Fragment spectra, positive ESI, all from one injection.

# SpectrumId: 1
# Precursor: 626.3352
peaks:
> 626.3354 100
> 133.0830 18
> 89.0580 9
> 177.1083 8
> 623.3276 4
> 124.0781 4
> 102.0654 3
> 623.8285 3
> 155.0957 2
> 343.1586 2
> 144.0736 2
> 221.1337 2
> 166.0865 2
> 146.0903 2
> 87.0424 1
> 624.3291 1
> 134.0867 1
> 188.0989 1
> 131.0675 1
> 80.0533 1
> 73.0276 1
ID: Fragments with one fitting formula: 166.0865 C9H12NO2+, 102.0654 C3H8N3O+. Observed at 4.6 min.

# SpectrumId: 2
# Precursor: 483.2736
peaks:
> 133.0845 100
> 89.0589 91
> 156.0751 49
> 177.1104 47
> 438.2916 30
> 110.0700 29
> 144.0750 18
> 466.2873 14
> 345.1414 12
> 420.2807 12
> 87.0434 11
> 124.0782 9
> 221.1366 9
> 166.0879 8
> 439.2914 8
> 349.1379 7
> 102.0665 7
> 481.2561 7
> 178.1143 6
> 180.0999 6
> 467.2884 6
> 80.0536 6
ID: Fragments with one fitting formula: 89.0589 C4H9O2+, 87.0434 C4H7O2+. Observed at 4.4 min.

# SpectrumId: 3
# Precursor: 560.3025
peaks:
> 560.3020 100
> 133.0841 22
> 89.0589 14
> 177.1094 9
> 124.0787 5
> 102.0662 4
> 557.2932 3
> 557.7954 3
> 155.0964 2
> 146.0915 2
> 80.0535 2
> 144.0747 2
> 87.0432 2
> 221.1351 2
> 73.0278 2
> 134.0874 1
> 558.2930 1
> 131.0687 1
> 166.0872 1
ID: Fragments with one fitting formula: 146.0915 C5H12N3O2+, 102.0662 C3H8N3O+, 89.0589 C4H9O2+, 73.0278 C3H5O2+. Observed at 4.5 min.

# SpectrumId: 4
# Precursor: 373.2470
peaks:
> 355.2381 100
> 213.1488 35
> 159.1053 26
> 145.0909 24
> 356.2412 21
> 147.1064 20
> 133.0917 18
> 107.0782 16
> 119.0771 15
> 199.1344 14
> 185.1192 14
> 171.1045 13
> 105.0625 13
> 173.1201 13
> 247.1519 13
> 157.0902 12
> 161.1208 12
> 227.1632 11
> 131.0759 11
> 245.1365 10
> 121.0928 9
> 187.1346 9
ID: Ranked ion formulas (unconfirmed): C22H33N2O3+ 0.54. Top candidate: [M+H]+ of C22H32N2O3. Under C22H33N2O3+: fragment formulas: 355.2381 C22H31N2O2+, 227.1632 C13H23O3+, 213.1488 C12H21O3+. Observed at 5.1 min.

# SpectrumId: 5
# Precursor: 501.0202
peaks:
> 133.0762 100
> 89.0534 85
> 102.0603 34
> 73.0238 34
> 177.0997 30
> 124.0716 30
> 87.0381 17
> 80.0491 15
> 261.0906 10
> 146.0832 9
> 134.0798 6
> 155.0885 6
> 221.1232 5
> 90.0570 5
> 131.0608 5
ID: Fragments with one fitting formula: 133.0762 C8H9N2+, 80.0491 C5H6N+. Observed at 5.1 min.

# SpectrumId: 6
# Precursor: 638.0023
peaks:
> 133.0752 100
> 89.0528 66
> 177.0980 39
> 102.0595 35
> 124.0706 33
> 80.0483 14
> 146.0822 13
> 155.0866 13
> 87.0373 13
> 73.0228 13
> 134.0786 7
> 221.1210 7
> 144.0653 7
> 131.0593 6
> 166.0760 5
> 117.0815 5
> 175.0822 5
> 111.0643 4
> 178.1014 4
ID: Fragments with one fitting formula: 144.0653 C6H10NO3+, 133.0752 C8H9N2+. Observed at 5.0 min.

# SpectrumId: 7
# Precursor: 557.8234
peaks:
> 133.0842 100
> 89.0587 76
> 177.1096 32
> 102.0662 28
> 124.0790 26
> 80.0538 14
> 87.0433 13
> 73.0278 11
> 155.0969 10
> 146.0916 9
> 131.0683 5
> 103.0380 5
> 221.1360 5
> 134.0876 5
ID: Fragments with one fitting formula: 146.0916 C5H12N3O2+, 102.0662 C3H8N3O+, 87.0433 C4H7O2+, 73.0278 C3H5O2+. Observed at 4.5 min.

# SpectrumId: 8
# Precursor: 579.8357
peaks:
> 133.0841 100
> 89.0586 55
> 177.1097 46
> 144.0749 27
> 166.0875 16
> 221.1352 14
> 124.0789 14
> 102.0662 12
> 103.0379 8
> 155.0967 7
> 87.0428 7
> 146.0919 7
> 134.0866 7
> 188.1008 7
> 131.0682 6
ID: Fragments with one fitting formula: 146.0919 C5H12N3O2+, 102.0662 C3H8N3O+. Observed at 4.6 min.

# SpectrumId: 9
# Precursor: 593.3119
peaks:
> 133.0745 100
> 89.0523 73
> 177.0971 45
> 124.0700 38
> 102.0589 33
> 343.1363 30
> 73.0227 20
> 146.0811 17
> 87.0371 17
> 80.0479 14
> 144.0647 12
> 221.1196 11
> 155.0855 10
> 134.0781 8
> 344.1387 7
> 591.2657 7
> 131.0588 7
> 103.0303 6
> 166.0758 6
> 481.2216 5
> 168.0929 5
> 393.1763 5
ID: Fragments with one fitting formula: 155.0855 C12H11+, 146.0811 C6H12NO3+, 144.0647 C6H10NO3+. Observed at 5.2 min.

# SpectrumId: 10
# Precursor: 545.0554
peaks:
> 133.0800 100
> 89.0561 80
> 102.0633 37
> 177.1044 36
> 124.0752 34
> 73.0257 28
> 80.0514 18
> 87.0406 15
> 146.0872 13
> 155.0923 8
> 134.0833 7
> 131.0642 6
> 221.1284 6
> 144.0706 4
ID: Fragments with one fitting formula: 155.0923 C6H11N4O+, 124.0752 C7H10NO+. Observed at 5.1 min.

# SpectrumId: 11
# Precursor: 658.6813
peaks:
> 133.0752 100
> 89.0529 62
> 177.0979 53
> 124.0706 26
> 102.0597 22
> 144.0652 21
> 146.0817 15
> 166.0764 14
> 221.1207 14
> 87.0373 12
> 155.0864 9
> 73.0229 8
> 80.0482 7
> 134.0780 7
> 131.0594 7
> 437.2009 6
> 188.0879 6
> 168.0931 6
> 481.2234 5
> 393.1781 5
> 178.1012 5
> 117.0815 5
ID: Fragments with one fitting formula: 144.0652 C6H10NO3+, 133.0752 C8H9N2+. Observed at 5.1 min.

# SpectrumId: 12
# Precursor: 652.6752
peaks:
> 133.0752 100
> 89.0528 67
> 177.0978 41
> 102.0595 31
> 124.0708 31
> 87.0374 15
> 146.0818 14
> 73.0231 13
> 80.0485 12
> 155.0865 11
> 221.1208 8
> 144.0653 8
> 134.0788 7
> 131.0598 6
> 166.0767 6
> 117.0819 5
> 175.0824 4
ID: Fragments with one fitting formula: 144.0653 C6H10NO3+, 133.0752 C8H9N2+, 131.0598 C8H7N2+. Observed at 5.0 min.

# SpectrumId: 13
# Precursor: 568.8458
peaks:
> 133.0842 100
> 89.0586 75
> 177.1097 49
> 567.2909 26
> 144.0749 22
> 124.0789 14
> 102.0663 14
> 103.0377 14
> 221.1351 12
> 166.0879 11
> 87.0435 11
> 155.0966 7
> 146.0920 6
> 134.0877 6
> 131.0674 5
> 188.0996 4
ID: Fragments with one fitting formula: 146.0920 C5H12N3O2+, 87.0435 C4H7O2+. Observed at 4.6 min.

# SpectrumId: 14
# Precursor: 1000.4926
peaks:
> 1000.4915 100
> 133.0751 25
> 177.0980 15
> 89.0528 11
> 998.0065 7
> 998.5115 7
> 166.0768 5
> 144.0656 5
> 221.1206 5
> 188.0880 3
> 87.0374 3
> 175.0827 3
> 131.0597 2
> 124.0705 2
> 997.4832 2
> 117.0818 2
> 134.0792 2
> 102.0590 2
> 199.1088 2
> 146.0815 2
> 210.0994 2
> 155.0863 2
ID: Fragments with one fitting formula: 146.0815 C6H12NO3+, 144.0656 C6H10NO3+, 133.0751 C8H9N2+, 131.0597 C8H7N2+. Observed at 5.1 min.

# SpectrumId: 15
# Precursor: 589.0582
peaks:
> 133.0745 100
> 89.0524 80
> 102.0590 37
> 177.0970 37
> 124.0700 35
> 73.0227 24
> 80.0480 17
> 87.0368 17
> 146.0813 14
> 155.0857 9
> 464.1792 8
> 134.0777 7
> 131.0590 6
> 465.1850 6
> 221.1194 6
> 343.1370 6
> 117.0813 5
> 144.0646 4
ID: Fragments with one fitting formula: 155.0857 C12H11+, 146.0813 C6H12NO3+. Observed at 5.2 min.

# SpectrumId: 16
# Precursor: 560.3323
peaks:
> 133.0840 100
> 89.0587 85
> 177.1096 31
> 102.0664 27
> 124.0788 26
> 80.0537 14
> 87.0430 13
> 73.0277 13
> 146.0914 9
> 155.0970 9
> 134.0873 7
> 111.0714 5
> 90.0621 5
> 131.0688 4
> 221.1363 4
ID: Fragments with one fitting formula: 146.0914 C5H12N3O2+, 73.0277 C3H5O2+. Observed at 4.6 min.

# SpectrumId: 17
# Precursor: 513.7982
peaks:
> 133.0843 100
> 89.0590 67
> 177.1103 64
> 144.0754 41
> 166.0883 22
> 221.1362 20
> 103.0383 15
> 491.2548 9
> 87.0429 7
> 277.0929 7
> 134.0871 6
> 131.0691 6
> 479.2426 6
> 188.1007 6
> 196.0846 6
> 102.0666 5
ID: Fragments with one fitting formula: 103.0383 C4H7O3+, 89.0590 C4H9O2+. Observed at 4.4 min.

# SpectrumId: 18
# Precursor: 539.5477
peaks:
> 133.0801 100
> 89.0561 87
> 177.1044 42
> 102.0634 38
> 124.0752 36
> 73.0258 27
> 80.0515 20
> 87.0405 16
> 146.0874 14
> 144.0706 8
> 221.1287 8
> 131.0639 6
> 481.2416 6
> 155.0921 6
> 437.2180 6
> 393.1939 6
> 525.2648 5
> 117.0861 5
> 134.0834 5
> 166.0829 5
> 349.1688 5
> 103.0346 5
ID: Fragments with one fitting formula: 155.0921 C6H11N4O+, 124.0752 C7H10NO+. Observed at 5.1 min.

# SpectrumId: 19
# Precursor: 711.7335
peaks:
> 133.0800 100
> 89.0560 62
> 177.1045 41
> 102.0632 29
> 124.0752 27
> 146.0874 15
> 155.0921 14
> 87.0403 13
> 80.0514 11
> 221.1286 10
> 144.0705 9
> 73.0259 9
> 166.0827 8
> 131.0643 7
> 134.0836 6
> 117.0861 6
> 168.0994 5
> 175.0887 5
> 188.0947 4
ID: Fragments with one fitting formula: 155.0921 C6H11N4O+, 124.0752 C7H10NO+. Observed at 5.1 min.

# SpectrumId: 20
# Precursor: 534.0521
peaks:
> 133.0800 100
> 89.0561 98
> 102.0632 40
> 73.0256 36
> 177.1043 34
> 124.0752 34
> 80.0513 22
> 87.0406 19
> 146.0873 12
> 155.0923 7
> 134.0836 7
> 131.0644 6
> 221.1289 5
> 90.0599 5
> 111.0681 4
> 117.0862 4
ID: Fragments with one fitting formula: 155.0923 C6H11N4O+, 124.0752 C7H10NO+. Observed at 5.1 min.

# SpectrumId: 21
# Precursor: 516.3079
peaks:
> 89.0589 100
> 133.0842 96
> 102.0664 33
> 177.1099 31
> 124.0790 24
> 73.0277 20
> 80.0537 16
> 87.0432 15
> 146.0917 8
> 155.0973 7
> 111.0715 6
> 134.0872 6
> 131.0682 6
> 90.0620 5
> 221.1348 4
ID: Fragments with one fitting formula: 146.0917 C5H12N3O2+, 89.0589 C4H9O2+, 87.0432 C4H7O2+, 73.0277 C3H5O2+. Observed at 4.5 min.

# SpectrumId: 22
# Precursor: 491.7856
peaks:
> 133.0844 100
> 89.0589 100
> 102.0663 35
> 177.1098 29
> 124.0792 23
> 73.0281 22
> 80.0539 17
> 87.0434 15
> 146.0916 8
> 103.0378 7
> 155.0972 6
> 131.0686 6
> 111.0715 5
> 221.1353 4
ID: Fragments with one fitting formula: 146.0916 C5H12N3O2+, 102.0663 C3H8N3O+, 89.0589 C4H9O2+, 87.0434 C4H7O2+, 73.0281 C3H5O2+. Observed at 4.4 min.

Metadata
Sample origin: Homo sapiens
MS platform: maXis
Extract: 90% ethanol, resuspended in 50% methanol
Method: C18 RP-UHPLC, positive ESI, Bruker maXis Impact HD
Material: feces (swab extract)
Data set: feeding study
